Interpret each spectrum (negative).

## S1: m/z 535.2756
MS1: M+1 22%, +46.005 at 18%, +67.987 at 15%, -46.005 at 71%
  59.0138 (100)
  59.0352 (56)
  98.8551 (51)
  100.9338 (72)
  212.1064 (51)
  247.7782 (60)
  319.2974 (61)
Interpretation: Tentative composition C25H43O12-. Another ion of the same compound would help confirm this. Some main peaks are unassigned, so the spectrum may be mixed. Elutes at 498 s. Energy setting: 30.

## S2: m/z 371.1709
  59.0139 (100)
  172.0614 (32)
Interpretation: Ion formula C18H27O8-; adduct and structure open. This scan alone may not settle the call. The spectrum may be mixed. Elutes at 497 s. Energy setting: 30.
Annotated peaks: m/z 59.0139 C2H3O2-

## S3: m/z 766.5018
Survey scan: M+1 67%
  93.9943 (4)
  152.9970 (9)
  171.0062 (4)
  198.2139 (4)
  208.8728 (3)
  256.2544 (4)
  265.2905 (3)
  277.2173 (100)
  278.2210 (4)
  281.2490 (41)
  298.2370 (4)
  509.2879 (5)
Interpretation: A weak lead: PS O-36:5, C42H74NO9P, [M-H]-. Elutes at 498 s. Energy setting: 30.
Annotated peaks: m/z 509.2879 C24H46O9P-; m/z 281.2490 C18H33O2-; m/z 277.2173 C18H29O2-

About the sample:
Species: Caenorhabditis elegans
Acquired on: Thermo Orbitrap ID-X Tribrid
Preparation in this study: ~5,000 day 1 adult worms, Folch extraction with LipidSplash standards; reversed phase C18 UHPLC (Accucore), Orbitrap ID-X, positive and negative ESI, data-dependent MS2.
Run details: time: day 1 adult; material: whole worms (day 1 adults); medium: NGM plates with OP50, 51 mM NaCl; method: negative mode lipidomics, C18; genotype: osm-8(dr170) mutant
Title: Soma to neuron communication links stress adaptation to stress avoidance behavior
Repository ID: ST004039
